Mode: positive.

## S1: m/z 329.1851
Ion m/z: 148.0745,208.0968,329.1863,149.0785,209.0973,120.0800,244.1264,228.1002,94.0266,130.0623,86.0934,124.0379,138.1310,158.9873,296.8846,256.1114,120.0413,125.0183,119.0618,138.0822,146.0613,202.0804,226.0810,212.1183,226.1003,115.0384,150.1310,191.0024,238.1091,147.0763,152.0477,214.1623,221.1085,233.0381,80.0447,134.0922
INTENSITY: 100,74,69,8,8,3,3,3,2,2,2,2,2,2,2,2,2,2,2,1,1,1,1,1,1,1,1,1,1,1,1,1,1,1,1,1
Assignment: Ion formula probably C19H25N2O3+. Eluted at 211 s.
Peak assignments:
  148.0745 = C9H10NO+
  208.0968 = C11H14NO3+
  329.1863 = C19H25N2O3+ (precursor)

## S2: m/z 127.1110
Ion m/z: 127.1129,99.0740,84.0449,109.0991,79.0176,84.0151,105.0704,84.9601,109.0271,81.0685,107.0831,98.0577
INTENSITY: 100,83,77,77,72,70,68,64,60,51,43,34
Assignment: Ion formula probably C8H15O+. May be an in-source fragment. Eluted at 209 s.

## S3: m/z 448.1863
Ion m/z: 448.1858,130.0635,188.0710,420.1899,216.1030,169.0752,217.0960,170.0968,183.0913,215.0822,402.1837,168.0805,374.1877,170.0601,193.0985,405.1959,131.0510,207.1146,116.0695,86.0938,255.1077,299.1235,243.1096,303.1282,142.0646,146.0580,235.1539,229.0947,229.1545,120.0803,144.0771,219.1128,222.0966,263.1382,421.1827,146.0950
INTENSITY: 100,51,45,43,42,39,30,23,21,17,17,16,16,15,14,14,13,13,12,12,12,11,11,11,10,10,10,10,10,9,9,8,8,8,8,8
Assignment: Ion formula probably C25H26N3O5+. Eluted at 200 s.
Peak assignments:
  116.0695 = C5H10NO2+
  120.0803 = C8H10N+
  130.0635 = C9H8N+
  142.0646 = C10H8N+
  146.0580 = C9H8NO+
  146.0950 = C10H12N+
  168.0805 = C12H10N+
  169.0752 = C11H9N2+
  170.0601 = C11H8NO+
  170.0968 = C12H12N+
  183.0913 = C12H11N2+
  188.0710 = C11H10NO2+
  193.0985 = C15H13+
  207.1146 = C16H15+
  217.0960 = C12H13N2O2+
  219.1128 = C12H15N2O2+
  229.0947 = C13H13N2O2+
  243.1096 = C14H15N2O2+
  263.1382 = C14H19N2O3+
  299.1235 = C18H19O4+
  374.1877 = C23H24N3O2+ (loss of C2H2O3)
  420.1899 = C24H26N3O4+ (loss of CO)
  448.1858 = C25H26N3O5+ (precursor)

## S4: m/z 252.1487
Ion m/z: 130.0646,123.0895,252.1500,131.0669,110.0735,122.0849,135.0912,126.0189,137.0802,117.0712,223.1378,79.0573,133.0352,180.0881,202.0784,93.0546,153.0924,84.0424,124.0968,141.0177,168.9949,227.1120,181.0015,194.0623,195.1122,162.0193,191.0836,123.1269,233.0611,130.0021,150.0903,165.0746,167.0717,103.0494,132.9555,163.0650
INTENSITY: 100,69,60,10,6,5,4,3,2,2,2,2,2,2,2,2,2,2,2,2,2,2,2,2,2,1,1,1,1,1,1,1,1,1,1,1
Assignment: Likely formula C16H17N3 ([M+H]+, ion C16H18N3+). A better scan would help confirm this. Eluted at 201 s.
Peak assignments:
  123.0895 = C7H11N2+
  130.0646 = C9H8N+
  135.0912 = C8H11N2+
  252.1500 = C16H18N3+ (precursor)

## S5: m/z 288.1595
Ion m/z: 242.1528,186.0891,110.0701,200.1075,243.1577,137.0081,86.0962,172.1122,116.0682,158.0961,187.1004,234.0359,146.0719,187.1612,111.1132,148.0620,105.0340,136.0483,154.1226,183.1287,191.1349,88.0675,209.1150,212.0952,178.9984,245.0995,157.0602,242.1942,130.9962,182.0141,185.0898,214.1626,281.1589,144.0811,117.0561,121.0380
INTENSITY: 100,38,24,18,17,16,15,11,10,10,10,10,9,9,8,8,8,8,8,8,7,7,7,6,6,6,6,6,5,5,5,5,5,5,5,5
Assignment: Likely formula C17H21NO3 ([M+H]+, ion C17H22NO3+). Eluted at 214 s.
Peak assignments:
  86.0962 = C5H12N+
  105.0340 = C7H5O+
  144.0811 = C10H10N+
  154.1226 = C9H16NO+
  158.0961 = C11H12N+
  172.1122 = C12H14N+
  186.0891 = C12H12NO+
  200.1075 = C13H14NO+ (loss of C4H8O2)
  209.1150 = C12H17O3+ (loss of C5H5N)
  242.1528 = C16H20NO+ (loss of CH2O2)

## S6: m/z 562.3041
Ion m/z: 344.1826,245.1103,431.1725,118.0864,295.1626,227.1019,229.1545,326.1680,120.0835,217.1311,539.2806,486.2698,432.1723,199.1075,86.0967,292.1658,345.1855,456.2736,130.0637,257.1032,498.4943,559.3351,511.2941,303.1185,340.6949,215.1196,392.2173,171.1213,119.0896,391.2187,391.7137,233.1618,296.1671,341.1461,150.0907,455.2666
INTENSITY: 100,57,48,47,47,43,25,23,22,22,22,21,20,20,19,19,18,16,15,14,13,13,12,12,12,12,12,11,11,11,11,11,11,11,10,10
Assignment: Small ions: 118.0864 C5H12NO2+, 86.0967 C5H12N+. No formula scored well. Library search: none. Eluted at 211 s.

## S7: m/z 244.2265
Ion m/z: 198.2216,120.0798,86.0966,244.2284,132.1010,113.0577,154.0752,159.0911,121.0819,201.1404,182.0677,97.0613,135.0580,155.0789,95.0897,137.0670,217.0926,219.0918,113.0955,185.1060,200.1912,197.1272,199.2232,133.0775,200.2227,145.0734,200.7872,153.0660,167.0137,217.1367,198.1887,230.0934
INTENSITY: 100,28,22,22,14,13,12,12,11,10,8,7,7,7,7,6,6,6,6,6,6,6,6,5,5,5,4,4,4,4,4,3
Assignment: Likely formula C14H29NO2 ([M+H]+, ion C14H30NO2+). Eluted at 207 s.
Peak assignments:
  86.0966 = C5H12N+
  113.0577 = C6H9O2+
  113.0955 = C7H13O+
  132.1010 = C6H14NO2+
  198.2216 = C13H28N+ (loss of CH2O2)
  244.2284 = C14H30NO2+ (precursor)

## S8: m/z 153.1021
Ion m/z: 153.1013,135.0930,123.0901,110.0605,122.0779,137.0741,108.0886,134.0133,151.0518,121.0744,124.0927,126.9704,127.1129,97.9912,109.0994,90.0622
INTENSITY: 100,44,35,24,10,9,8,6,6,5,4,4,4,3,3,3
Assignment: Ion formula C8H13N2O+; adduct and structure open. A better scan would help confirm this. Eluted at 207 s.

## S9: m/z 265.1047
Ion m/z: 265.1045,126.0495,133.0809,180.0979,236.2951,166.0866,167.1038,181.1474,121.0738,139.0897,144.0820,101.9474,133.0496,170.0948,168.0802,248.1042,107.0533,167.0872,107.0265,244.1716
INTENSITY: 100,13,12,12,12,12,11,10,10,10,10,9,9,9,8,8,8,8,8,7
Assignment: Ion formula probably C12H18NaO5+. Another ion of the same compound would help confirm this. Eluted at 205 s.

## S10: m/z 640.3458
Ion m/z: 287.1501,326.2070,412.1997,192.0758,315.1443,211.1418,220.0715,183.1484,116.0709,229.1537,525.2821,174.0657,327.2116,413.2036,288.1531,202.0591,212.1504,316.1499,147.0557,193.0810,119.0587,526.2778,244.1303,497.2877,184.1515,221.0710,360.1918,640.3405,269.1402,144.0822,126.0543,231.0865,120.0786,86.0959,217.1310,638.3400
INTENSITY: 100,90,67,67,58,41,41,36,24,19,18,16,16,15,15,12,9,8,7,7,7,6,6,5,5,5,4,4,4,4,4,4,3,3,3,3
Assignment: Likely formula C32H45N7O7 ([M+H]+, ion C32H46N7O7+). Eluted at 198 s.
Peak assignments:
  116.0709 = C5H10NO2+
  119.0587 = C7H7N2+
  147.0557 = C8H7N2O+
  174.0657 = C9H8N3O+
  183.1484 = C10H19N2O+
  192.0758 = C9H10N3O2+
  202.0591 = C10H8N3O2+
  211.1418 = C11H19N2O2+
  212.1504 = C9H18N5O+
  220.0715 = C10H10N3O3+
  221.0710 = C14H9N2O+
  229.1537 = C11H21N2O3+
  640.3405 = C32H46N7O7+ (precursor)

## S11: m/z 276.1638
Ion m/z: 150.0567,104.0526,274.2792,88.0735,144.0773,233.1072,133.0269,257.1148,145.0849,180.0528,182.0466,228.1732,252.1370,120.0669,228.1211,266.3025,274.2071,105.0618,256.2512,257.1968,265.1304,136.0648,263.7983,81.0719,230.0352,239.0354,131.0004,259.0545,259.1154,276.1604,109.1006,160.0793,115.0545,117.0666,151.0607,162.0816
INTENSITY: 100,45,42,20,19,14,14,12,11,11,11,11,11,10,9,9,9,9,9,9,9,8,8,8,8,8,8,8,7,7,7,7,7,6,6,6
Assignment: [M+H]+ of C13H25NO3S, probably Met-C8:0, CCCCCCCC(=O)NC(CCSC)C(=O)O. A better scan would help confirm this. Eluted at 207 s.
Candidates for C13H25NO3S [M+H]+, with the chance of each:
  Met-C8:0, CCCCCCCC(=O)NC(CCSC)C(=O)O, p=0.77
  not listed, p=0.23
Peak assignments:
  104.0526 = C4H10NS+
  109.1006 = C8H13+
  115.0545 = C9H7+
  145.0849 = C7H13O3+
  150.0567 = C5H12NO2S+
  160.0793 = C7H14NOS+
  276.1604 = C13H26NO3S+ (precursor)

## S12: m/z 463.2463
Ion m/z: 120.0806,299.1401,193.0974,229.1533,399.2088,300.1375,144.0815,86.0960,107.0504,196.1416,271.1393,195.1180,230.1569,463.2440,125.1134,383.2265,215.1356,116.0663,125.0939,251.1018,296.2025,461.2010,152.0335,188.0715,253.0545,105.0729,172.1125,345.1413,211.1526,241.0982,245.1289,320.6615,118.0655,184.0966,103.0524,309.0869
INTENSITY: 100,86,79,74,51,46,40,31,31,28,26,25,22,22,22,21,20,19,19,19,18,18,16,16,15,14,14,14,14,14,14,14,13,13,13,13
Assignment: Small ions: 120.0806 C8H10N+, 86.0960 C5H12N+. No formula scored well. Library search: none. Eluted at 208 s.

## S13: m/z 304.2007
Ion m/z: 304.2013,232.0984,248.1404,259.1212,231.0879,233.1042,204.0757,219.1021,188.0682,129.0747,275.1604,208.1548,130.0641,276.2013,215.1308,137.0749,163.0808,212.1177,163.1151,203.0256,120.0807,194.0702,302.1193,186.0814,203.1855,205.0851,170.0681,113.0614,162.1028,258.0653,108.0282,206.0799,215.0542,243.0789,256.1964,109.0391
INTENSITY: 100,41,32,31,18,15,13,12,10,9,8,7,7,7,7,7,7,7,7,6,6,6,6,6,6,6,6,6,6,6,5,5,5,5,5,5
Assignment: Ion formula probably C17H26N3O2+. A better scan would help confirm this. Eluted at 210 s.

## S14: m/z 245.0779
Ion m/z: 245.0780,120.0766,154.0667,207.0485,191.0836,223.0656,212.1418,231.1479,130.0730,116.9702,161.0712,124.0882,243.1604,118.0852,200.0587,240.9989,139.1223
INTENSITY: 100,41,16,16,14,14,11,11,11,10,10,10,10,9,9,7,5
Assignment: Ion formula probably C12H14NaO4+. Another ion of the same compound would help confirm this. Eluted at 211 s.

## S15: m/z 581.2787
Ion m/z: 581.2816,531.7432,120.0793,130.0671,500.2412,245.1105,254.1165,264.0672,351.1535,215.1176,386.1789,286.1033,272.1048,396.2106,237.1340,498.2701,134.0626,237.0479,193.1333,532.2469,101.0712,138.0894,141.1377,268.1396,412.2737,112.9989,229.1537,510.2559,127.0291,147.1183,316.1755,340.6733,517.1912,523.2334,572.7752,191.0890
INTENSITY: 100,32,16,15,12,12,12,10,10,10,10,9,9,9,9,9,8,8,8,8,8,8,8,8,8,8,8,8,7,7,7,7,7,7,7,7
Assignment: Small ions: 141.1377 C8H17N2+, 101.0712 C4H9N2O+. No formula scored well. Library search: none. Eluted at 212 s.

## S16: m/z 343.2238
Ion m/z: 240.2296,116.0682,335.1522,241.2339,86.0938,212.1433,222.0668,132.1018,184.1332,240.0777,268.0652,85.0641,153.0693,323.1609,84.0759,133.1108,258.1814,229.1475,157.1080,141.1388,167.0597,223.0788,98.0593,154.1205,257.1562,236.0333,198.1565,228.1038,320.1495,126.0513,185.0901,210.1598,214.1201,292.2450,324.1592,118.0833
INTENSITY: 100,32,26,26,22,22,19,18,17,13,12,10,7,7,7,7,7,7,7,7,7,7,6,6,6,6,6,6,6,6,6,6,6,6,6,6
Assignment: Likely formula C17H30N2O5 ([M+H]+, ion C17H31N2O5+). A better scan would help confirm this. Eluted at 210 s.
Peak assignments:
  85.0641 = C5H9O+
  98.0593 = C5H8NO+
  132.1018 = C6H14NO2+
  141.1388 = C8H17N2+
  153.0693 = C12H9+
  154.1205 = C9H16NO+
  167.0597 = C11H7N2+
  184.1332 = C10H18NO2+
  185.0901 = C8H13N2O3+
  212.1433 = C15H18N+
  214.1201 = C14H16NO+
  240.2296 = C15H30NO+

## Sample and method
Sample origin: Escherichia coli
Instrument: maXis 4G
Study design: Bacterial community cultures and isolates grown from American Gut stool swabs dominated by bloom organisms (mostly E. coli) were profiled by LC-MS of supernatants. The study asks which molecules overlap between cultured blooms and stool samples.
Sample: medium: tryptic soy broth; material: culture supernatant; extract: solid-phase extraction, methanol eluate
Dataset: AMG Bloom Attack
